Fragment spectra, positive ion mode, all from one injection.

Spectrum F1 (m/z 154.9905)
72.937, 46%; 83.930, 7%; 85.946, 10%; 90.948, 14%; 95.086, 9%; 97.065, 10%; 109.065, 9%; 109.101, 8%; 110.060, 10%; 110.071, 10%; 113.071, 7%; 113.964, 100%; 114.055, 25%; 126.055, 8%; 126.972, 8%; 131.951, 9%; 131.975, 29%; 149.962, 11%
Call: Reads as iron adduct ion (FeC4H7N2O+). Confidence 0.97. Retention time: 2.2 min.

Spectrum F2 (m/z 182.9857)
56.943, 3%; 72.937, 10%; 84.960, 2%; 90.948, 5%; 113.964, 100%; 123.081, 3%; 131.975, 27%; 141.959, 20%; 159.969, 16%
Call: Reads as inorganic or metal-containing ion. Confidence 0.80. Retention time: 2.5 min.

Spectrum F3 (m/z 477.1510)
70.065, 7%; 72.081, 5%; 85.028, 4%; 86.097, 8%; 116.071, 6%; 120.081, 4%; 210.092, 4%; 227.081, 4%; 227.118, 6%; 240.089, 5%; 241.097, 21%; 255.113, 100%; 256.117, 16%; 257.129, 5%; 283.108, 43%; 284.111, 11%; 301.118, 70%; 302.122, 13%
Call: Likely formula C22H24N2O10 ([M+H]+, ion C22H25N2O10+). Confidence 0.85. Retention time: 2.5 min.
Assigned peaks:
- m/z 70.065 C4H8N+
- m/z 72.081 C4H10N+
- m/z 85.028 C4H5O2+
- m/z 86.097 C5H12N+
- m/z 116.071 C5H10NO2+
- m/z 227.081 C13H11N2O2+
- m/z 227.118 C14H15N2O+
- m/z 241.097 C14H13N2O2+
- m/z 255.113 C15H15N2O2+
- m/z 257.129 C15H17N2O2+
- m/z 283.108 C16H15N2O3+ loss of C6H10O7
- m/z 301.118 C16H17N2O4+ loss of C6H8O6

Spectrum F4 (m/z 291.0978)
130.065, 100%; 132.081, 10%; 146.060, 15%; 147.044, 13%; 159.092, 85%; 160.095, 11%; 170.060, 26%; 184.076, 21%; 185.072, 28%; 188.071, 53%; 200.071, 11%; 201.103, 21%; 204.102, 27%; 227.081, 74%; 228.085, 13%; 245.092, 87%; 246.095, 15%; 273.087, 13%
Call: Tentatively Malonyltryptophan, O=C(O)CC(=O)NC(Cc1c[nH]c2ccccc12)C(=O)O (C14H14N2O5, [M+H]+). Likely class: Carboxylic acids and derivatives. Confidence 0.66. Retention time: 2.8 min.
Chance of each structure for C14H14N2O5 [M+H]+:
- 0.66 Malonyltryptophan, O=C(O)CC(=O)NC(Cc1c[nH]c2ccccc12)C(=O)O
- 0.34 something else
Assigned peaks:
- m/z 130.065 C9H8N+ loss of C5H7NO5
- m/z 132.081 C9H10N+ loss of C5H5NO5
- m/z 146.060 C9H8NO+ loss of C5H7NO4
- m/z 147.044 C9H7O2+ loss of C5H8N2O3
- m/z 159.092 C10H11N2+ loss of C4H4O5
- m/z 170.060 C11H8NO+ loss of C3H7NO4
- m/z 184.076 C12H10NO+ loss of C2H5NO4
- m/z 185.072 C11H9N2O+ loss of C3H6O4
- m/z 188.071 C11H10NO2+ loss of C3H5NO3
- m/z 200.071 C12H10NO2+ loss of C2H5NO3
- m/z 201.103 C12H13N2O+ loss of C2H2O4
- m/z 204.102 C12H14NO2+ loss of C2HNO3
- m/z 227.081 C13H11N2O2+ loss of CH2O2 + H2O
- m/z 245.092 C13H13N2O3+ loss of CH2O2
- m/z 273.087 C14H13N2O4+ loss of H2O

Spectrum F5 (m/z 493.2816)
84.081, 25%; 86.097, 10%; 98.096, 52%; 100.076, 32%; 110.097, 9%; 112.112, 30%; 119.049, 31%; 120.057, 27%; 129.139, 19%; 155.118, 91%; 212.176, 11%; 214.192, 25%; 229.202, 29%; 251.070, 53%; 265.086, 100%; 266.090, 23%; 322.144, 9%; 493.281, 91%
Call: Tentatively O=C1C2c3cc(ccc3OC2c2ccc(O)cc2)C2CC(O)=NCCCN1CCCCNCCCN2 or a related isomer (C28H36N4O4, [M+H]+). Confidence 0.51. Retention time: 2.6 min.
Chance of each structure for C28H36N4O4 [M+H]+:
- 0.35 O=C1C2c3cc(ccc3OC2c2ccc(O)cc2)C2CC(O)=NCCCN1CCCCNCCCN2
- 0.12 O=C1CC2NCCCNCCCCN(CCCN1)C(=O)C=Cc1ccc(O)c(c1)Oc1ccc2cc1
- 0.11 O=C1CC2NCCCNCCCCN(CCCN1)C(=O)C1c3c(cccc32)OC1c1ccc(O)cc1
- 0.06 O=C1CC2NCCCCNCCCN(CCCN1)C(=O)C1c3cc2ccc3OC1c1ccc(O)cc1
- 0.36 something else
Assigned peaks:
- m/z 84.081 C5H10N+
- m/z 86.097 C5H12N+
- m/z 98.096 C6H12N+
- m/z 100.076 C5H10NO+
- m/z 110.097 C7H12N+
- m/z 112.112 C7H14N+
- m/z 119.049 C8H7O+
- m/z 120.057 C8H8O+•
- m/z 129.139 C7H17N2+
- m/z 155.118 C8H15N2O+
- m/z 212.176 C11H22N3O+
- m/z 214.192 C11H24N3O+
- m/z 229.202 C11H25N4O+
- m/z 251.070 C16H11O3+
- m/z 265.086 C17H13O3+
- m/z 322.144 C20H20NO3+ loss of C8H17N3O
- m/z 493.281 precursor

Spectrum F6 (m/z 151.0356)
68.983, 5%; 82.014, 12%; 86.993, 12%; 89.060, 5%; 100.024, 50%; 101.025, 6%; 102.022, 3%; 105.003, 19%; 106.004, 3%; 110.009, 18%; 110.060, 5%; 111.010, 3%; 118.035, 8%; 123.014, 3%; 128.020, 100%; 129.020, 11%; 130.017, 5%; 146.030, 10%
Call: Reads as magnesium adduct ion (MgC5H7N2O2+). Confidence 0.79. Retention time: 2.4 min.

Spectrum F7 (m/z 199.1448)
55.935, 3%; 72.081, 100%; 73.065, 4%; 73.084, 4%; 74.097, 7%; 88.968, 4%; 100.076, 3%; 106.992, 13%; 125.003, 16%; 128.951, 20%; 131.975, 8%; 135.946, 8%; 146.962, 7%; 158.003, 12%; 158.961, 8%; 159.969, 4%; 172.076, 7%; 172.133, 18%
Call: Best ion formula, uncertain: C10H19N2O2+. Confidence 0.51. Retention time: 2.7 min.
Assigned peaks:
- m/z 72.081 C4H10N+ loss of C6H9NO2
- m/z 74.097 C4H12N+ loss of C6H7NO2
- m/z 172.133 C9H18NO2+ loss of HCN

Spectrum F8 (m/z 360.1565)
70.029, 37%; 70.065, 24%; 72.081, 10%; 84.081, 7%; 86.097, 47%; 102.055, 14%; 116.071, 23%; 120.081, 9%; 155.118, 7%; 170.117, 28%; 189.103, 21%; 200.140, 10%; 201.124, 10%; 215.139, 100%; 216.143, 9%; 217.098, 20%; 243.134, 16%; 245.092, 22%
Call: Best ion formula, uncertain: C18H22N3O5+. This ion alone may not settle the call. Confidence 0.59. Retention time: 2.5 min.
Assigned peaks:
- m/z 70.029 C3H4NO+
- m/z 70.065 C4H8N+
- m/z 72.081 C4H10N+
- m/z 84.081 C5H10N+
- m/z 86.097 C5H12N+
- m/z 102.055 C4H8NO2+
- m/z 116.071 C5H10NO2+
- m/z 120.081 C8H10N+
- m/z 155.118 C8H15N2O+
- m/z 170.117 C9H16NO2+ loss of C9H6N2O3
- m/z 189.103 C11H13N2O+ loss of C7H9NO4
- m/z 201.124 C9H17N2O3+ loss of C9H5NO2
- m/z 217.098 C12H13N2O2+ loss of C6H9NO3
- m/z 245.092 C13H13N2O3+ loss of C5H9NO2

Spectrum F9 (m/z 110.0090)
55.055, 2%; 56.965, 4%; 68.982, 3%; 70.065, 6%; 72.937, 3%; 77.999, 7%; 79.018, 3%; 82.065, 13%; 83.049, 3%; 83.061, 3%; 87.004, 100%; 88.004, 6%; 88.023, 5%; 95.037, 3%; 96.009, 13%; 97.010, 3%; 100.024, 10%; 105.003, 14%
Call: Reads as magnesium adduct ion (MgC3H4NO2+). Confidence 0.94. Retention time: 2.6 min.

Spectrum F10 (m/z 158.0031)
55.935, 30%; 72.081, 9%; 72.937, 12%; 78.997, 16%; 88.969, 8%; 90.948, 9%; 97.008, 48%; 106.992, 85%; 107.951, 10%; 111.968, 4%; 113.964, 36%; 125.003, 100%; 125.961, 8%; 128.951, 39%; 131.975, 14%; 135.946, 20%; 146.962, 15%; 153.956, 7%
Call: Reads as iron adduct ion (FeC5H10O2+). This scan alone may not settle the call. Confidence 0.95. Retention time: 2.3 min.

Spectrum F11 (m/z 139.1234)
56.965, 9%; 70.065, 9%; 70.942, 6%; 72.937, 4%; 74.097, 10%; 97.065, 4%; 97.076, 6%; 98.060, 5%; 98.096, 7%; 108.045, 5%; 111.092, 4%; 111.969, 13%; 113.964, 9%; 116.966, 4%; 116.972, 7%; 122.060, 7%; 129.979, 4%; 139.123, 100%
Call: Best ion formula, uncertain: C8H15N2+. The call may need more than this one scan. Retention time: 2.8 min.

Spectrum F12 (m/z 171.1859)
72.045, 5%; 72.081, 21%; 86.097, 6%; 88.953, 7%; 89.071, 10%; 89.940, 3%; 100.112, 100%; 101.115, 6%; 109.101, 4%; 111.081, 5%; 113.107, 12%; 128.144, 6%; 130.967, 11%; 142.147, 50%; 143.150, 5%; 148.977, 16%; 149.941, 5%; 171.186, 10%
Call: Likely formula C10H22N2 ([M+H]+, ion C10H23N2+). Confidence 0.88. Retention time: 2.7 min.
Chance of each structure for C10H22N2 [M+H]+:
- 0.17 N,N,N',N'-tetraethylethene-1,2-diamine, CCN(C=CN(CC)CC)CC
- 0.83 something else
Assigned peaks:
- m/z 72.081 C4H10N+ loss of C6H13N
- m/z 86.097 C5H12N+ loss of C5H11N
- m/z 100.112 C6H14N+ loss of C4H9N
- m/z 113.107 C6H13N2+ loss of C4H10
- m/z 128.144 C8H18N+ loss of C2H5N
- m/z 171.186 precursor

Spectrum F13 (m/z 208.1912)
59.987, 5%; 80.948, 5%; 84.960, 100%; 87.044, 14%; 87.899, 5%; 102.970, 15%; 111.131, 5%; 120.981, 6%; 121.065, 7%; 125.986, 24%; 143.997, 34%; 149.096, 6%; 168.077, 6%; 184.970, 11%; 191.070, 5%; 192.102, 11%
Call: Best ion formula, uncertain: C10H26NO3+. This scan alone may not settle the call. Much of the strong signal is not assigned to this ion. Retention time: 2.8 min.

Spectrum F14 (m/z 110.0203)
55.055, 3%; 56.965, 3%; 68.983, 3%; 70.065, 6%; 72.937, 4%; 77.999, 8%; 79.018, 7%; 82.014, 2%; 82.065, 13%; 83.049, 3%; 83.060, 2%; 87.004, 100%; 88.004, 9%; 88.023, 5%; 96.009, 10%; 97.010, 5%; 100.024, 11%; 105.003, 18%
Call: Reads as magnesium adduct ion (MgC2H4N3O+). Confidence 0.91. Retention time: 2.5 min.

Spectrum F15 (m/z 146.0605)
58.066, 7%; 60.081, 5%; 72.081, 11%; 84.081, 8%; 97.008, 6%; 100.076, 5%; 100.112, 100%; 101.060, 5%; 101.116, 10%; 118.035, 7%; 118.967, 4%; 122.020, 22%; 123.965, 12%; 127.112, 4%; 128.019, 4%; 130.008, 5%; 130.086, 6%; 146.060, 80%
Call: Composition C9H8NO+; not identified further. This scan alone may not settle the call. Much of the strong signal is not assigned to this ion. Retention time: 2.4 min.

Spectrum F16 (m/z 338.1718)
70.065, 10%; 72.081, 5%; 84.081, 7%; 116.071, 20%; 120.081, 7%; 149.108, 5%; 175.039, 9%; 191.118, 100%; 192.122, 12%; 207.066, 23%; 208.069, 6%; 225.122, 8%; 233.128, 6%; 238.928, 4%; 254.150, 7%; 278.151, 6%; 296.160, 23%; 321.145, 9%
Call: Composition C16H24N3O5+; not identified further. This scan alone may not settle the call. Confidence 0.91. Retention time: 2.6 min.
Assigned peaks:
- m/z 70.065 C4H8N+
- m/z 72.081 C4H10N+
- m/z 84.081 C5H10N+
- m/z 116.071 C5H10NO2+
- m/z 120.081 C8H10N+
- m/z 149.108 C9H13N2+ loss of C7H11NO5
- m/z 175.039 C10H7O3+ loss of C6H17N3O2
- m/z 191.118 C11H15N2O+ loss of C5H9NO4
- m/z 207.066 C11H11O4+ loss of C5H13N3O
- m/z 254.150 C12H20N3O3+ loss of C4H4O2
- m/z 278.151 C14H20N3O3+ loss of C2H4O2
- m/z 296.160 C14H22N3O4+ loss of C2H2O
- m/z 321.145 C16H21N2O5+ loss of NH3

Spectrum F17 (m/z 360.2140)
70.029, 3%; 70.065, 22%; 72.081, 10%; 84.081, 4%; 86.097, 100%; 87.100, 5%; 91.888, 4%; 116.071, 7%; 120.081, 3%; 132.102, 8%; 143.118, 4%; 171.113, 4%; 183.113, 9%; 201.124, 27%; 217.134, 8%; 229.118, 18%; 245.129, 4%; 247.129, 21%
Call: Tentatively Leu-Asp-Ile, CCC(C)C(NC(=O)C(CC(=O)O)NC(=O)C(N)CC(C)C)C(=O)O or a related isomer (C16H29N3O6, [M+H]+). Confidence 0.51. Retention time: 2.4 min.
Chance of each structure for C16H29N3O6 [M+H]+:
- 0.13 Ile-Asp-Ile, CCC(C)C(N)C(=O)NC(CC(=O)O)C(=O)NC(C(=O)O)C(C)CC
- 0.08 Leu-Asp-Ile, CCC(C)C(NC(=O)C(CC(=O)O)NC(=O)C(N)CC(C)C)C(=O)O
- 0.06 Ile-Asp-Leu, CCC(C)C(N)C(=O)NC(CC(=O)O)C(=O)NC(CC(C)C)C(=O)O
- 0.06 Leu-Asp-Leu, CC(C)CC(N)C(=O)NC(CC(=O)O)C(=O)NC(CC(C)C)C(=O)O
- 0.67 something else
Assigned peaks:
- m/z 70.065 C4H8N+
- m/z 72.081 C4H10N+
- m/z 86.097 C5H12N+
- m/z 116.071 C5H10NO2+
- m/z 132.102 C6H14NO2+
- m/z 143.118 C7H15N2O+
- m/z 183.113 C9H15N2O2+ loss of C7H15NO4
- m/z 201.124 C9H17N2O3+ loss of C7H13NO3
- m/z 217.134 C13H17N2O+ loss of C3H13NO5
- m/z 229.118 C10H17N2O4+ loss of C6H13NO2
- m/z 245.129 C14H17N2O2+ loss of C2H13NO4
- m/z 247.129 C10H19N2O5+ loss of C6H11NO

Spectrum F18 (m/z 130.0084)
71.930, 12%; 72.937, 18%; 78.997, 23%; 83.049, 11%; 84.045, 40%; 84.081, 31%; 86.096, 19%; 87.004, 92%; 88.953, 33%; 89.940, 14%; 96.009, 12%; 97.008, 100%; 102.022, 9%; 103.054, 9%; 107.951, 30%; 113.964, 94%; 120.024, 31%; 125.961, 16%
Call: No confident formula. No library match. Retention time: 2.4 min.

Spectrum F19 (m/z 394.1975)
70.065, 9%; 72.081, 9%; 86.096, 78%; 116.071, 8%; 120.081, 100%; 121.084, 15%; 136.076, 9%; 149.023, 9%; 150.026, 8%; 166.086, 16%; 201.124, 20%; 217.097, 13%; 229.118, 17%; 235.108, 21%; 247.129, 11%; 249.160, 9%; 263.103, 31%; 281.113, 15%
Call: Tentatively Leu-Asp-Phe, CC(C)CC(N)C(=O)NC(CC(=O)O)C(=O)NC(Cc1ccccc1)C(=O)O or a related isomer (C19H27N3O6, [M+H]+). Confidence 0.52. Retention time: 2.6 min.
Assigned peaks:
- m/z 70.065 C4H8N+
- m/z 72.081 C4H10N+
- m/z 86.096 C5H12N+
- m/z 116.071 C5H10NO2+
- m/z 120.081 C8H10N+
- m/z 136.076 C8H10NO+
- m/z 149.023 C8H5O3+
- m/z 166.086 C9H12NO2+
- m/z 201.124 C9H17N2O3+ loss of C10H11NO3
- m/z 217.097 C12H13N2O2+ loss of C7H15NO4
- m/z 229.118 C10H17N2O4+ loss of C9H11NO2
- m/z 235.108 C12H15N2O3+ loss of C7H13NO3
- m/z 247.129 C10H19N2O5+ loss of C9H9NO
- m/z 249.160 C14H21N2O2+ loss of C5H7NO4
- m/z 263.103 C13H15N2O4+ loss of C6H13NO2
- m/z 281.113 C13H17N2O5+ loss of C6H11NO

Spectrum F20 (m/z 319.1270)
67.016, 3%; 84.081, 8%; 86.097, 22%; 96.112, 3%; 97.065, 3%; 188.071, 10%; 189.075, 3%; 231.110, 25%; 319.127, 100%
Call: Best ion formula, uncertain: C14H20N2NaO5+. This scan alone may not settle the call. Confidence 0.79. Retention time: 2.6 min.
Assigned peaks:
- m/z 67.016 C2H4NaO+
- m/z 84.081 C5H10N+
- m/z 86.097 C5H12N+
- m/z 97.065 C6H9O+
- m/z 188.071 C11H10NO2+ loss of C3H10NNaO3
- m/z 231.110 C11H16N2NaO2+ loss of C3H4O3
- m/z 319.127 precursor

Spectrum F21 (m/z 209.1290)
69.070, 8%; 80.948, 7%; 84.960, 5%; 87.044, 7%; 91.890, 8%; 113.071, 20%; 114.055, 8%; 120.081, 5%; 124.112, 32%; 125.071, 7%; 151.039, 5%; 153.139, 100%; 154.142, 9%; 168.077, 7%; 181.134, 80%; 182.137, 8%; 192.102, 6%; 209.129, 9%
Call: Best ion formula, uncertain: C11H17N2O2+. Confidence 0.83. Retention time: 2.3 min.
Assigned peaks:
- m/z 69.070 C5H9+ loss of C6H8N2O2
- m/z 87.044 C4H7O2+ loss of C7H10N2
- m/z 113.071 C5H9N2O+ loss of C6H8O
- m/z 114.055 C5H8NO2+ loss of C6H9N
- m/z 120.081 C8H10N+ loss of C3H7NO2
- m/z 124.112 C8H14N+ loss of C3H3NO2
- m/z 125.071 C6H9N2O+ loss of C5H8O
- m/z 153.139 C9H17N2+ loss of C2O2
- m/z 181.134 C10H17N2O+ loss of CO
- m/z 192.102 C11H14NO2+ loss of NH3
- m/z 209.129 precursor

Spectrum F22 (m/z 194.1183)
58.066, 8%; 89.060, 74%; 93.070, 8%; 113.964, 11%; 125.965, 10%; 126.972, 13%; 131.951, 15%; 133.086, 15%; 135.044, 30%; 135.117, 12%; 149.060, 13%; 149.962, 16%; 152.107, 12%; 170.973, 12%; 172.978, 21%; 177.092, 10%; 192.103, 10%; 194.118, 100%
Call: Likely formula C11H15NO2 ([M+H]+, ion C11H16NO2+). This scan alone may not settle the call. Confidence 0.81. Retention time: 2.8 min.
Assigned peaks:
- m/z 58.066 C3H8N+ loss of C8H8O2
- m/z 93.070 C7H9+ loss of C4H7NO2
- m/z 135.044 C8H7O2+ loss of C3H9N
- m/z 135.117 C10H15+ loss of CHNO2
- m/z 149.060 C9H9O2+ loss of C2H7N
- m/z 152.107 C9H14NO+ loss of C2H2O
- m/z 177.092 C11H13O2+ loss of NH3
- m/z 194.118 precursor

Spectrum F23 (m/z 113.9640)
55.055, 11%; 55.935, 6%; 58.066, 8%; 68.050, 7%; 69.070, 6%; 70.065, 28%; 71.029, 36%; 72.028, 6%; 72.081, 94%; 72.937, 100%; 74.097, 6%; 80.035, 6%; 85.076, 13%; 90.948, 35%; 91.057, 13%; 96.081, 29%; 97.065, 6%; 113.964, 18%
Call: No confident formula. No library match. Retention time: 2.4 min.

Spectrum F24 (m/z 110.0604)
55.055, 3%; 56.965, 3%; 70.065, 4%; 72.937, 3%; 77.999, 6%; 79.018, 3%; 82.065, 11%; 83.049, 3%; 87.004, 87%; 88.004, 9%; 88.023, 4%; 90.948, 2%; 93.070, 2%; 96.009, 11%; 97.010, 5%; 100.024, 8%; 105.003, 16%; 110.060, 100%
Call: Composition C6H8NO+; not identified further. This scan alone may not settle the call. Much of the strong signal is not assigned to this ion. Retention time: 2.4 min.

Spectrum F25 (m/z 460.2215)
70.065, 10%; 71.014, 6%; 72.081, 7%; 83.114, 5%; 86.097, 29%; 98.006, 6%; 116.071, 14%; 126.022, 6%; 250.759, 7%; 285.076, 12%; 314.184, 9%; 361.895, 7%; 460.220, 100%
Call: Tentatively Dicoumaroyl Spermidine, O=C(C=Cc1ccc(O)cc1)NCCCCNCCCNC(=O)C=Cc1ccc(O)cc1 or a related isomer (C25H31N3O4, [M+Na]+). This ion alone may not settle the call. Confidence 0.60. Retention time: 2.8 min.
Assigned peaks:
- m/z 70.065 C4H8N+
- m/z 72.081 C4H10N+
- m/z 86.097 C5H12N+
- m/z 116.071 C5H10NO2+
- m/z 314.184 C16H25N3NaO2+ loss of C9H6O2
- m/z 460.220 precursor

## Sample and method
Organism: Mus musculus
MS platform: Q Exactive
Preparation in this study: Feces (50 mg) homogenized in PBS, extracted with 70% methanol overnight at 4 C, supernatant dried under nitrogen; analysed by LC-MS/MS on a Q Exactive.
Material: feces
Treatment: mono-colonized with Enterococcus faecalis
Title: Mono-Colonized GF Reporter Mice
Keywords: Germ-free, Mouse
